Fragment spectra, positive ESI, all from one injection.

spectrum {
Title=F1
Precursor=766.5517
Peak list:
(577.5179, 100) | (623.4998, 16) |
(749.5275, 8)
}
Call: Best ion formula, uncertain: C40H81NO10P+. Elutes at 5.5 min.
Peak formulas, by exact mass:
  m/z 577.5179 C37H69O4+ (C3H12NO6P lost)
  m/z 623.4998 C34H72O7P+ (C6H9NO3 lost)
  m/z 749.5275 C40H78O10P+ (NH3 lost)

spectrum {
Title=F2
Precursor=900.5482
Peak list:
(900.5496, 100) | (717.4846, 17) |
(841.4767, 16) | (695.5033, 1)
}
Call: Probably PC 44:12, C52H80NO8P, as [M+Na]+. This ion alone may not settle the call. Elutes at 5.6 min.
Peak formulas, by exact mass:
  m/z 841.4767 C49H71NaO8P+ (C3H9N lost)
  m/z 900.5496 C52H80NNaO8P+ precursor

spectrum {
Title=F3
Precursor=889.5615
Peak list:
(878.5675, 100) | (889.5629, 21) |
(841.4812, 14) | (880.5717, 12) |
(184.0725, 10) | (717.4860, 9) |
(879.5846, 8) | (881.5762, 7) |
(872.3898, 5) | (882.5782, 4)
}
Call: Best ion formula, uncertain: C47H84O13P+. The selected precursor is its M+2 isotope peak. Elutes at 5.6 min.

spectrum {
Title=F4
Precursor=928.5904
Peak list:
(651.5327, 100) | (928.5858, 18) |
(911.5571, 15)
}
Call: Tentatively the lipid PI 40:6 (C49H83O13P, [M+NH4]+). Elutes at 5.6 min.

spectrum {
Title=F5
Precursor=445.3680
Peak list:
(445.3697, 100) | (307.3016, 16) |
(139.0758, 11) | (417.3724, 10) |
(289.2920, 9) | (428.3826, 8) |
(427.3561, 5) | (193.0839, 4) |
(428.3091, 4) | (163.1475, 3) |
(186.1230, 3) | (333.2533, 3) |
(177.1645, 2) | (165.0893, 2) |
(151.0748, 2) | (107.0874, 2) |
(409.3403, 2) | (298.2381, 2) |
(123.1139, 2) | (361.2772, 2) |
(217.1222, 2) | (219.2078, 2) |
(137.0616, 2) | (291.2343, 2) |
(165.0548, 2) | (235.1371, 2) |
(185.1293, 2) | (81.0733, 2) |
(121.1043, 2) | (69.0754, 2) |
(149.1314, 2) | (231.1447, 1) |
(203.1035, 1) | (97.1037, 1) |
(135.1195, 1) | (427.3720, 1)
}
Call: Best ion formula, uncertain: C29H49O3+. This scan alone may not settle the call. Elutes at 5.9 min.

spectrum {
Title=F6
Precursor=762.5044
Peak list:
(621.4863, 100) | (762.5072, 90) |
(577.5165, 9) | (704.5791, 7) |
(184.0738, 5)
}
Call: The ion is C43H73NO8P+. Elutes at 5.9 min.

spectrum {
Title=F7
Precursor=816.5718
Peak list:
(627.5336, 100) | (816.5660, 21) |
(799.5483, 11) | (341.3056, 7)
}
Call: Best ion formula, uncertain: C44H83NO10P+. Elutes at 5.9 min.
Peak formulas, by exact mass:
  m/z 341.3056 C21H41O3+
  m/z 627.5336 C41H71O4+ (C3H12NO6P lost)
  m/z 799.5483 C44H80O10P+ (NH3 lost)
  m/z 816.5660 C44H83NO10P+ precursor

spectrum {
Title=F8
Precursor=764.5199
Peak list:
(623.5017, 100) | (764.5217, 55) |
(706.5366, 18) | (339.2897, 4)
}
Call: The ion is C43H75NO8P+. Elutes at 6.0 min.

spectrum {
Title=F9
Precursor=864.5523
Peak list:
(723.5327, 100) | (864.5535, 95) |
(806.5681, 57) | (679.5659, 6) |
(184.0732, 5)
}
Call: Best ion formula, uncertain: C51H79NO8P+. Elutes at 6.1 min.

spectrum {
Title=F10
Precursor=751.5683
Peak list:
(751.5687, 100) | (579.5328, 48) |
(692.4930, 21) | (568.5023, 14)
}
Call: Best ion formula, uncertain: C41H81N2NaO6P+. Elutes at 6.1 min.

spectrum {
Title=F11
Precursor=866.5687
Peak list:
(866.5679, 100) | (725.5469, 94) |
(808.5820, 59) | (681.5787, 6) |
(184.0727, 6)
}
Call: The ion is C51H81NO8P+. Elutes at 6.5 min.

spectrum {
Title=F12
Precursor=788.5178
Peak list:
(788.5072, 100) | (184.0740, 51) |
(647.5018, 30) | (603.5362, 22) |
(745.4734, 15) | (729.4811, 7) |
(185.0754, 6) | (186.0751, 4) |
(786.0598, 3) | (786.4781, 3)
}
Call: Best ion formula, uncertain: C43H76NNaO8P+. Elutes at 6.5 min.
Peak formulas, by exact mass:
  m/z 745.4734 C41H71NaO8P+ (C2H5N lost)

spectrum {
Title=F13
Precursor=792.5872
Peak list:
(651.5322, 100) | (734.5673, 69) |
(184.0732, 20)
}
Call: Likely formula C46H82NO7P ([M+H]+, ion C46H83NO7P+). This scan alone may not settle the call. Elutes at 6.6 min.
Peak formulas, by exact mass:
  m/z 184.0732 C5H15NO4P+

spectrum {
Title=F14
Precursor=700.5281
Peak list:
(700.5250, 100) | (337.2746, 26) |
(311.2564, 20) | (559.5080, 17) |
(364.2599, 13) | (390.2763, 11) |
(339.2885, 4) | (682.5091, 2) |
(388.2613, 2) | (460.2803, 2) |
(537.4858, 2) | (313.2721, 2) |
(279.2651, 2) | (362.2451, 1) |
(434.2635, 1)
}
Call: Tentatively the lipid PE O-34:3 (C39H74NO7P, [M+H]+). Elutes at 6.7 min.
Peak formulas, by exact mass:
  m/z 311.2564 C19H35O3+
  m/z 313.2721 C19H37O3+
  m/z 337.2746 C21H37O3+
  m/z 339.2885 C21H39O3+
  m/z 362.2451 C18H37NO4P+
  m/z 364.2599 C18H39NO4P+
  m/z 388.2613 C20H39NO4P+
  m/z 390.2763 C20H41NO4P+
  m/z 434.2635 C21H41NO6P+
  m/z 460.2803 C23H43NO6P+
  m/z 537.4858 C34H65O4+ (C5H10NO3P lost)
  m/z 559.5080 C37H67O3+ (C2H8NO4P lost)
  m/z 700.5250 C39H75NO7P+ precursor

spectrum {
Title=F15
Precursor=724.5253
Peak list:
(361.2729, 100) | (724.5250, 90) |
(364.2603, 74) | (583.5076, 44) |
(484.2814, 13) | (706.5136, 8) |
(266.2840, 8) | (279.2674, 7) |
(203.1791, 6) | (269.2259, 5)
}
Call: Tentatively the lipid PE O-36:5 (C41H74NO7P, [M+H]+). Elutes at 6.7 min.
Peak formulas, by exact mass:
  m/z 203.1791 C15H23+
  m/z 266.2840 C18H36N+
  m/z 269.2259 C20H29+
  m/z 279.2674 C19H35O+
  m/z 361.2729 C23H37O3+
  m/z 364.2603 C18H39NO4P+
  m/z 484.2814 C25H43NO6P+
  m/z 583.5076 C39H67O3+ (C2H8NO4P lost)
  m/z 706.5136 C41H73NO6P+ (H2O lost)
  m/z 724.5250 C41H75NO7P+ precursor

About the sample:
Sample: run type: pooled QC
Dataset: Metabolomics Workbench ST000672 - GNPS - Diabetic Microvascular Plasma/Tissue Comparison (part II)
Repository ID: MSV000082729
